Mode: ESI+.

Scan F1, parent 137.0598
65.0394(87) "C5H5+"|91.0548(999) "C7H7+"|92.0582(54)|94.0657(39)|119.0495(291) "C8H7O+"|121.0651(58)|137.0596(221) "precursor"
Annotation: Ion C8H9O2+, likely [M+H]+ of C8H8O2; structure open. Energy setting: 27.5.
Structure candidates for C8H8O2 [M+H]+, most likely first: 3,4-Dihydroxystyrene, C=Cc1ccc(O)c(O)c1: 0.16 | 2-hydroxy-3-methylcyclohepta-2,4,6-trien-1-one, Cc1ccccc(=O)c1O: 0.04 | 2'-Hydroxyacetophenone, CC(=O)c1ccccc1O: 0.03 | Phenylacetic acid, O=C(O)Cc1ccccc1: 0.03 | other: 0.74

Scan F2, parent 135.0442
53.0395(68) "C4H5+"|63.0238(64) "C5H3+"|79.0550(150) "C6H7+"|89.0393(999) "C7H5+"|90.0424(37)|91.0549(43) "C7H7+"|95.0497(61)|107.0496(196) "C7H7O+"|
117.0339(314) "C8H5O+"|119.0355(80)|135.0443(503) "precursor"
Annotation: Ion C8H7O2+, likely [M+H]+ of C8H6O2; structure open. Energy setting: 27.5.

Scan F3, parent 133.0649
53.0395(278) "C4H5+"|66.0473(174)|79.0549(359) "C6H7+"|89.0393(122) "C7H5+"|90.0471(372) "C7H6+•"|95.0498(210) "C6H7O+"|102.0470(62)|103.0548(909) "C8H7+"|
105.0452(119)|105.0703(194) "C8H9+"|118.0416(999) "C8H6O+•"|121.0647(83)|131.0604(61)|133.0650(627)
Annotation: Ion C9H9O+, likely [M+H]+ of C9H8O; structure open. Likely class: Phenol ethers. Energy setting: 27.5.
Structure candidates for C9H8O [M+H]+, most likely first: 1-Eth-1-ynyl-4-methoxybenzene, C#Cc1ccc(OC)cc1: 0.26 | 1-ethynyl-3-methoxybenzene, C#Cc1cccc(OC)c1: 0.05 | COc1cc2cc(c1)C=C2 (in silico): 0.03 | other: 0.66

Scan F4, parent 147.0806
91.0548(383) "C7H7+"|103.0547(37)|117.0702(221) "C9H9+"|119.0858(999) "C9H11+"|120.0892(72)|129.0700(72) "C10H9+"|147.0805(146) "precursor"
Annotation: [M+H-H2O]+ of C10H12O2; best candidate, uncertain: 2,4,6-trimethylbenzoic acid, Cc1cc(C)c(C(=O)O)c(C)c1. Likely class: Benzene and substituted derivatives. Energy setting: 27.5.
Structure candidates for C10H12O2 [M+H-H2O]+, most likely first: 2,4,6-trimethylbenzoic acid, Cc1cc(C)c(C(=O)O)c(C)c1: 0.52 | other: 0.48

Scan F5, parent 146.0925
55.0552(385) "C4H7+"|59.0500(108) "C3H7O+"|60.0565(262)|69.0343(110) "C4H5O+"|83.0499(170)|84.0451(181) "C4H6NO+"|84.0815(306)|86.0607(850) "C4H8NO+"|
87.0447(999) "C4H7O2+"|101.0603(343)|104.0711(153) "C4H10NO2+"|111.0557(103) "C5H7N2O+"|128.1073(82)|146.0925(349) "precursor"
Annotation: [M+H]+ of C5H11N3O2; best candidate, uncertain: 4-guanidinobutanoic acid, NC(N)=NCCCC(=O)O. Likely class: Carboxylic acids and derivatives. Energy setting: 27.5.
Structure candidates for C5H11N3O2 [M+H]+, most likely first: 4-guanidinobutanoic acid, NC(N)=NCCCC(=O)O: 0.55 | 4-(hydrazinylmethylideneamino)butanoic acid, NN=CNCCCC(=O)O: 0.07 | other: 0.38

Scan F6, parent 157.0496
69.0343(999) "C4H5O+"|69.0874(50)|85.0291(31)|97.0290(434) "C5H5O2+"|98.9759(126)|115.0395(32)|116.9726(47)|116.9861(85)|
134.9966(33)|157.0499(130) "precursor"
Annotation: Ion formula probably C7H9O4+. This spectrum alone may not be enough to confirm it. Energy setting: 27.5.

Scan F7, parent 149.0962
55.0188(171) "C3H3O+"|65.0394(917) "C5H5+"|79.0549(367) "C6H7+"|91.0548(315) "C7H7+"|93.0340(197) "C6H5O+"|93.0705(294) "C7H9+"|105.0704(353) "C8H9+"|107.0495(202) "C7H7O+"|
107.0859(324) "C8H11+"|111.0445(112)|121.0287(999)|121.0399(312)|131.0856(152) "C10H11+"|149.0962(401) "precursor"
Annotation: Composition C10H13O+; not identified further. Energy setting: 27.5.

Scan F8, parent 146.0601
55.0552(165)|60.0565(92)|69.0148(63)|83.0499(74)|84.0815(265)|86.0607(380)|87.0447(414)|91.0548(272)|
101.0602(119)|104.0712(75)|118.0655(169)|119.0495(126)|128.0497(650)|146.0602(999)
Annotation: Composition C9H8NO+; not identified further. Energy setting: 27.5.

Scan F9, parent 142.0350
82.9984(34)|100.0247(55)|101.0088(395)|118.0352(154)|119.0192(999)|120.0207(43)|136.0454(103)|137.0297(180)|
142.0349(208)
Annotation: Probably not a sample metabolite as such: magnesium adduct ion, MgC4H8NO3+. Energy setting: 27.5.

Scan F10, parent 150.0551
104.0500(126) "C7H6N+"|132.0446(999) "C8H6NO+"|133.0481(46)
Annotation: [M+H]+ of C8H7NO2; best candidate, uncertain: 3H-indole-2,3-diol, OC1=Nc2ccccc2C1O. Energy setting: 27.5.
Structure candidates for C8H7NO2 [M+H]+, most likely first: 3H-indole-2,3-diol, OC1=Nc2ccccc2C1O: 0.56 | 2-formylphenylformamide, O=CNc1ccccc1C=O: 0.05 | other: 0.39

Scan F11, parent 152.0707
79.0186(130) "C5H3O+"|79.0550(56) "C6H7+"|106.0657(261) "C7H8N+"|107.0132(105)|107.0497(64) "C7H7O+"|110.0355(34)|124.0761(43) "C7H10NO+"|125.0237(50)|
134.0602(999) "C8H8NO+"|135.0304(62)|135.0637(36)|143.0340(64)|152.0708(251) "precursor"
Annotation: Ion C8H10NO2+, likely [M+H]+ of C8H9NO2; structure open. Energy setting: 27.5.

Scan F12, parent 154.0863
55.0551(62) "C4H7+"|57.0708(57) "C4H9+"|67.0551(27) "C5H7+"|79.0549(28) "C6H7+"|81.0706(86) "C6H9+"|97.0528(22)|98.0606(31) "C5H8NO+"|108.0812(34) "C7H10N+"|
109.0653(55) "C7H9O+"|110.0605(47) "C6H8NO+"|111.0683(46)|126.0916(36) "C7H12NO+"|139.0627(49) "C7H9NO2+•"|154.0863(999) "precursor"
Annotation: Ion C8H12NO2+, likely [M+H]+ of C8H11NO2; structure open. Energy setting: 27.5.

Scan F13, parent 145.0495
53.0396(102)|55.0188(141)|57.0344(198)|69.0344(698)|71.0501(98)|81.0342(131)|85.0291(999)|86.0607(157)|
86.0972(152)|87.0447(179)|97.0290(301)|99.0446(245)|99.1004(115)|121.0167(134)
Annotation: Mass differences fit CH2O2 to 99.0446, C2H4O2 to 85.0291, CH2O2 + H2O to 81.0342. Fragments with one fitting formula: 99.0446 C5H7O2+, 97.0290 C5H5O2+, 87.0447 C4H7O2+. Energy setting: 27.5.

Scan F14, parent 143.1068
55.0551(211) "C4H7+"|57.0708(197) "C4H9+"|67.0551(90) "C5H7+"|69.0343(90) "C4H5O+"|71.0500(999) "C4H7O+"|73.0656(142) "C4H9O+"|83.0498(103) "C5H7O+"|83.0862(126) "C6H11+"|
85.0655(465) "C5H9O+"|97.1017(149) "C7H13+"|98.0606(143)|107.0860(369) "C8H11+"|125.0964(270) "C8H13O+"|143.1064(88) "precursor"
Annotation: Ion C8H15O2+, likely [M+H]+ of C8H14O2; structure open. Energy setting: 27.5.

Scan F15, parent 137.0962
67.0551(302) "C5H7+"|79.0550(63) "C6H7+"|81.0706(132) "C6H9+"|91.0548(142) "C7H7+"|93.0703(40) "C7H9+"|94.0419(37)|95.0861(119) "C7H11+"|107.0496(269) "C7H7O+"|
109.1016(293) "C8H13+"|119.0859(152) "C9H11+"|121.0651(103) "C8H9O+"|122.0729(999) "C8H10O+•"|123.0763(53)|137.0962(733) "precursor"
Annotation: Ion C9H13O+, likely [M+H]+ of C9H12O; structure open. Energy setting: 27.5.
Structure candidates for C9H12O [M+H]+, most likely first: 2,4,4-trimethylcyclohexa-2,5-dien-1-one, CC1=CC(C)(C)C=CC1=O: 0.22 | 2,3,6-Trimethylphenol, Cc1ccc(C)c(O)c1C: 0.15 | 2,3,5-trimethylphenol, Cc1cc(C)c(C)c(O)c1: 0.09 | 2,3,4-trimethylcyclohexa-2,5-dien-1-one, CC1=C(C)C(C)C=CC1=O: 0.06 | 3,4,5-trimethylphenol, Cc1cc(O)cc(C)c1C: 0.06 | other: 0.42

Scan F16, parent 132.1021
69.0707(102) "C5H9+"|69.0817(41)|86.0971(999) "C5H12N+"|87.1003(36)
Annotation: Tentatively Leucine, CC(C)CC(N)C(=O)O or a related isomer (C6H13NO2, [M+H]+). Energy setting: 27.5.
Structure candidates for C6H13NO2 [M+H]+, most likely first: Leucine, CC(C)CC(N)C(=O)O: 0.56 | Isoleucine, CCC(C)C(N)C(=O)O: 0.08 | other: 0.36

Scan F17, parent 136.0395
53.0395(36) "C4H5+"|65.0394(144) "C5H5+"|80.0502(401) "C5H6N+"|81.0704(36)|90.0425(36)|91.0548(209)|92.0500(36) "C6H6N+"|94.0409(111) "C6H6O+•"|
108.0449(245) "C6H6NO+"|109.0110(168)|111.0445(39)|119.0355(260)|122.0366(75)|136.0392(999) "precursor"
Annotation: Ion C7H6NO2+, likely [M+H]+ of C7H5NO2; structure open. Energy setting: 27.5.

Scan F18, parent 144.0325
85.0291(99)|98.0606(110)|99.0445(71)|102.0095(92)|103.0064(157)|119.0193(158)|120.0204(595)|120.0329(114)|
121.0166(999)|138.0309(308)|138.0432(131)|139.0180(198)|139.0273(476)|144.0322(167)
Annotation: Probably not a sample metabolite as such: calcium adduct ion, CaC4H10NO2+. Energy setting: 27.5.

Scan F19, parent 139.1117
56.9657(287)|69.0343(649) "C4H5O+"|79.0549(264) "C6H7+"|81.0706(218) "C6H9+"|83.0498(296) "C5H7O+"|93.0704(551) "C7H9+"|95.0860(476) "C7H11+"|97.0652(464) "C6H9O+"|
98.9759(999)|105.0702(199) "C8H9+"|116.9862(765)|121.1014(579) "C9H13+"|134.9966(479)|139.1118(703) "precursor"
Annotation: Ion C9H15O+, likely [M+H]+ of C9H14O; structure open. Energy setting: 27.5.
Structure candidates for C9H14O [M+H]+, most likely first: Isophorone, CC1=CC(=O)CC(C)(C)C1: 0.14 | 3,4,5-trimethylcyclohex-2-en-1-one, CC1=CC(=O)CC(C)C1C: 0.05 | other: 0.81

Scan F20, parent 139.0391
56.9657(44)|65.0394(106) "C5H5+"|93.0341(33)|98.9759(150)|111.0444(32)|116.9862(95)|121.0287(999) "C7H5O2+"|122.0320(55)|
134.9965(37)|139.0391(82) "precursor"
Annotation: Ion C7H7O3+, likely [M+H]+ of C7H6O3; structure open. Energy setting: 27.5.
Structure candidates for C7H6O3 [M+H]+, most likely first: O=c1ccc(O)ccc1O (in silico): 0.11 | 2,4-Dihydroxybenzaldehyde, O=Cc1ccc(O)cc1O: 0.07 | 3,6-dihydroxycyclohepta-2,4,6-trien-1-one, O=c1cc(O)ccc(O)c1: 0.06 | 4,6-dihydrofuro[3,2-c]pyran-2-one, O=C1C=C2COCC=C2O1: 0.06 | other: 0.70

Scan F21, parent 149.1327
65.0395(955) "C5H5+"|69.0707(247) "C5H9+"|79.0550(319) "C6H7+"|81.0706(188) "C6H9+"|91.0549(402) "C7H7+"|93.0340(206)|93.0705(784) "C7H9+"|105.0704(235) "C8H9+"|
107.0860(800) "C8H11+"|111.0446(157)|121.0287(999)|121.0398(314)|121.1015(389) "C9H13+"|149.1326(220) "precursor"
Annotation: Composition C11H17+; not identified further. Energy setting: 27.5.

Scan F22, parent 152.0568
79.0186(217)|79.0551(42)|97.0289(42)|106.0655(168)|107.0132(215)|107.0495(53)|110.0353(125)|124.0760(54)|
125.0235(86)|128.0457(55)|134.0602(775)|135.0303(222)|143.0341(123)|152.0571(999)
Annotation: Ion formula probably C5H6N5O+. Energy setting: 27.5.

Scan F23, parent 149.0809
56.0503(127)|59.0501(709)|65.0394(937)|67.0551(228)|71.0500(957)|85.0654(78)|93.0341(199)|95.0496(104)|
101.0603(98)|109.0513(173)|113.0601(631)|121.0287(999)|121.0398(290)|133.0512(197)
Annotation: Mass differences fit 2 H2O to 113.0601, 3 H2O to 95.0496. Fragments with one fitting formula: 133.0512 C6H5N4+, 109.0513 C4H5N4+, 101.0603 C5H9O2+, 85.0654 C5H9O+. Energy setting: 27.5.

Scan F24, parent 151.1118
57.0707(40) "C4H9+"|67.0551(100) "C5H7+"|79.0549(54) "C6H7+"|81.0343(147) "C5H5O+"|81.0707(101) "C6H9+"|91.0548(46) "C7H7+"|94.0419(75) "C6H6O+•"|95.0497(234) "C6H7O+"|
95.0862(47) "C7H11+"|105.0708(49) "C8H9+"|109.0649(40) "C7H9O+"|109.1016(46) "C8H13+"|134.0605(106)|151.1120(999) "precursor"
Annotation: [M+H-H2O]+ of C10H16O2; best candidate, uncertain: (5-pentylfuran-2-yl)methanol, CCCCCc1ccc(CO)o1. Energy setting: 27.5.
Structure candidates for C10H16O2 [M+H-H2O]+, most likely first: (5-pentylfuran-2-yl)methanol, CCCCCc1ccc(CO)o1: 0.61 | other: 0.39

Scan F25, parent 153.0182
51.0238(71) "C4H3+"|69.0467(49)|79.0186(574) "C5H3O+"|81.0705(47)|93.0704(82)|95.0860(46)|97.0291(84) "C5H5O2+"|97.0652(48)|
107.0132(122)|107.0859(94)|109.1015(45)|125.0237(164) "C6H5O3+"|143.0340(409)|153.0183(999) "precursor"
Annotation: [M+H-H2O]+ of C7H6O5, probably Gallic acid, O=C(O)c1cc(O)c(O)c(O)c1. Likely class: Benzene and substituted derivatives. Energy setting: 27.5.
Structure candidates for C7H6O5 [M+H-H2O]+, most likely first: Gallic acid, O=C(O)c1cc(O)c(O)c(O)c1: 0.77 | other: 0.23

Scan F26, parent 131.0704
57.0707(66) "C4H9+"|59.0500(350) "C3H7O+"|67.0551(402) "C5H7+"|69.0708(652) "C5H9+"|71.0500(999) "C4H7O+"|85.0485(78)|85.0656(80) "C5H9O+"|86.0972(94)|
89.0604(93) "C4H9O2+"|95.0499(180) "C6H7O+"|103.0547(889)|113.0601(332) "C6H9O2+"|113.0796(47)|131.0702(81) "precursor"
Annotation: Likely Mevalolactone, CC1(O)CCOC(=O)C1 or a close isomer (C6H10O3, [M+H]+). Energy setting: 27.5.
Structure candidates for C6H10O3 [M+H]+, most likely first: Mevalolactone, CC1(O)CCOC(=O)C1: 0.49 | 5-hydroxy-6-methyloxan-2-one, CC1OC(=O)CCC1O: 0.03 | other: 0.48

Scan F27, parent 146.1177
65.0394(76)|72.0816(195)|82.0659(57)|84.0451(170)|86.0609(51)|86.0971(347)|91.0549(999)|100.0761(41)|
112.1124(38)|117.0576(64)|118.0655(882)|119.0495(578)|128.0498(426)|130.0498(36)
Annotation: Composition C7H16NO2+; not identified further. Much of the strong signal is not assigned to this ion. Energy setting: 27.5.

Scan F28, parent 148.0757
55.0187(127) "C3H3O+"|65.0394(115) "C5H5+"|91.0548(35)|103.0547(71) "C8H7+"|106.0656(173) "C7H8N+"|120.0811(99) "C8H10N+"|121.0287(139)|121.0399(48)|
130.0653(999) "C9H8N+"|131.0686(69)|148.0757(219) "precursor"
Annotation: Ion C9H10NO+, likely [M+H]+ of C9H9NO; structure open. Energy setting: 27.5.

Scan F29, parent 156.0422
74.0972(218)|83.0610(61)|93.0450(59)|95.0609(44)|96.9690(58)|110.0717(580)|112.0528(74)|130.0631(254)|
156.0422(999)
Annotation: Mass differences fit CO2 to 112.0528. Fragments with one fitting formula: 93.0450 C5H5N2+. Energy setting: 27.5.

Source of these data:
Species named by the depositors: Persicaria chinensis
Acquired on: Q Exactive
Dataset: Reference metabolome of Persicaria chinensis, several tissues, redundant spectra removed
